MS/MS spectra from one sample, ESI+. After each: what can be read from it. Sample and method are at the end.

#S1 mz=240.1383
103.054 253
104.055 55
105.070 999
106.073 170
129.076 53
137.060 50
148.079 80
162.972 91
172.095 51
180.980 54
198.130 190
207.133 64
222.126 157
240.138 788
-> Tentative composition C16H18NO+. The call may need more than this one scan. RT = 5.2 min.
Annotated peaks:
- m/z 240.138 precursor
- m/z 105.070 C8H9+ (loss of C8H9NO)
- m/z 103.054 C8H7+ (loss of C8H11NO)

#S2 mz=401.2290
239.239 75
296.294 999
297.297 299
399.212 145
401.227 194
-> Tentative composition C22H34NaO5+. A better scan would help confirm this. Some main peaks are unassigned, so the spectrum may be mixed. RT = 5.1 min

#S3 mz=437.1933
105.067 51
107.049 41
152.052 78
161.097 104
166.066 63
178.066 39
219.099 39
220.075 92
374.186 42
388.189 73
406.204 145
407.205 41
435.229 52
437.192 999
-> Tentative composition C24H30NaO6+. A better scan would help confirm this. RT = 3.8 min

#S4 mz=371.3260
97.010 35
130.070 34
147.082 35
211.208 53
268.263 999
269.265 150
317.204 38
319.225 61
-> Tentative composition C21H43N2O3+. A better scan would help confirm this. RT = 3.8 min.
Annotated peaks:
- m/z 268.263 C17H34NO+ (loss of C4H9NO2)

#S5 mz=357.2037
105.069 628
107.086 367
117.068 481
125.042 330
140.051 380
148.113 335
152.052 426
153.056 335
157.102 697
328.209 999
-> Tentative composition C20H30NaO4+. RT = 5.1 min.
Annotated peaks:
- m/z 157.102 C12H13+
- m/z 153.056 C8H9O3+
- m/z 107.086 C8H11+
- m/z 105.069 C8H9+

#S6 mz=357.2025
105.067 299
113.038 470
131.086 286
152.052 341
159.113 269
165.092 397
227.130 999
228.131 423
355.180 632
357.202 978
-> Tentative composition C20H30NaO4+. A better scan would help confirm this. RT = 5.5 min

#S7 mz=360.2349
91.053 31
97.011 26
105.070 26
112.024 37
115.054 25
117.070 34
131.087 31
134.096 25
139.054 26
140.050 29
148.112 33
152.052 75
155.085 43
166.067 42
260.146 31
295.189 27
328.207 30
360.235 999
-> C22H34NOS+; most likely C22H33NOS as [M+H]+. No structure assigned. RT = 5.3 min.
Possible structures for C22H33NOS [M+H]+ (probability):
- Curacin D, C=CCC(CCC=CC=CCCC=CC1CSC(C2CC2C)=N1)OC 0.43
- C=CCC(O)CCC(C)=CC=CCCC=CC1CSC(C2CC2C)=N1 0.07
- Cc1cc(CCCCCCc2ccccc2)sc1CCC(C)(N)CO 0.04
- none of these 0.46
Annotated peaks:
- m/z 360.235 precursor
- m/z 328.207 C21H30NS+ (loss of CH4O)
- m/z 260.146 C16H22NS+ (loss of C6H12O)
- m/z 166.067 C9H12NS+ (loss of C13H22O)
- m/z 155.085 C12H11+
- m/z 152.052 C8H10NS+
- m/z 148.112 C10H14N+
- m/z 140.050 C10H6N+
- m/z 139.054 C11H7+
- m/z 134.096 C9H12N+
- m/z 117.070 C9H9+
- m/z 115.054 C9H7+
- m/z 105.070 C8H9+
- m/z 97.011 C5H5S+
- m/z 91.053 C7H7+

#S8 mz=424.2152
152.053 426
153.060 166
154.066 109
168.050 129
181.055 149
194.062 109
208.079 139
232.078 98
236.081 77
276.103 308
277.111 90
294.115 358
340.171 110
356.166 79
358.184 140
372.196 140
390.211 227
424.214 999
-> No confident match or formula. RT = 3.6 min

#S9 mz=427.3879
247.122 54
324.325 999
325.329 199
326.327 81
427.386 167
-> [M+H]+ of C25H50N2O3; a weak lead is carboxymethyl-dimethyl-[3-(octadecanoylamino)propyl]azanium, CCCCCCCCCCCCCCCCCC(=O)NCCC[N+](C)(C)CC(=O)[O-] or something close to it. RT = 6.4 min.
Possible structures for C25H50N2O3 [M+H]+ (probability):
- carboxymethyl-dimethyl-[3-(octadecanoylamino)propyl]azanium, CCCCCCCCCCCCCCCCCC(=O)NCCC[N+](C)(C)CC(=O)[O-] 0.60
- CC(C)CCCCCCCCCCCCCCC(=O)NCCC[N+](C)(C)CC(=O)[O-] 0.06
- none of these 0.34
Annotated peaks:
- m/z 427.386 precursor
- m/z 324.325 C21H42NO+ (loss of C4H9NO2)

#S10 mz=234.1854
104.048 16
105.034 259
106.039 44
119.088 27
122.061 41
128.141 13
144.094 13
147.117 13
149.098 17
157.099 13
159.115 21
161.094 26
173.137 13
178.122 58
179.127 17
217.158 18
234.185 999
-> C15H24NO+; most likely C15H23NO as [M+H]+. No structure assigned. Likely class: Benzene and substituted derivatives. A better scan would help confirm this. RT = 4.5 min.
Possible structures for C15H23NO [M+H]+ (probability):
- N,N-dibutylbenzamide, CCCCN(CCCC)C(=O)c1ccccc1 0.20
- none of these 0.80
Annotated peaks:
- m/z 234.185 precursor
- m/z 217.158 C15H21O+ (loss of NH3)
- m/z 178.122 C11H16NO+ (loss of C4H8)
- m/z 147.117 C11H15+ (loss of C4H9NO)
- m/z 122.061 C7H8NO+ (loss of C8H16)
- m/z 105.034 C7H5O+ (loss of C8H19N)

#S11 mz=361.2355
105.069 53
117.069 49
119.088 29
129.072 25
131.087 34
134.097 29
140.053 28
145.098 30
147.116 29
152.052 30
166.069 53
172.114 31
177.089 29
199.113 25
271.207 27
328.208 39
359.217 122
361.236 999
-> Composition C20H34NaO4+; not identified further. A better scan would help confirm this. RT = 5.5 min

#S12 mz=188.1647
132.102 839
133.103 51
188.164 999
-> C10H22NO2+; most likely C10H21NO2 as [M+H]+. No structure assigned. RT = 4.5 min.
Annotated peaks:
- m/z 188.164 precursor
- m/z 132.102 C6H14NO2+ (loss of C4H8)

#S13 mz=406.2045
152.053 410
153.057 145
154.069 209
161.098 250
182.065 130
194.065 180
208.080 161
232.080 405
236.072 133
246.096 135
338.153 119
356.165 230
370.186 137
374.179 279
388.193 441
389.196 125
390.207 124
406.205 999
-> Precursor loses H2O to 388.193, CH4O to 374.179. RT = 3.7 min

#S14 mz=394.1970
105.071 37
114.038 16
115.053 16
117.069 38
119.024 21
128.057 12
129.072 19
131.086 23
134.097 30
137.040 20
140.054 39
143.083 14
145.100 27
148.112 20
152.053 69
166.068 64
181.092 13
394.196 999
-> Fragments with one fitting formula: 148.112 C10H14N+, 134.097 C9H12N+, 131.086 C10H11+. RT = 5.5 min

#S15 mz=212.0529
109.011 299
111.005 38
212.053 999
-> Composition C13H10NS+; not identified further. RT = 4.9 min.
Annotated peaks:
- m/z 212.053 precursor
- m/z 109.011 C6H5S+ (loss of C7H5N)

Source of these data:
Species: Cyanobacteria
Acquired on: maXis
Project: Cyanobacteria Plate 32 33 34
Repository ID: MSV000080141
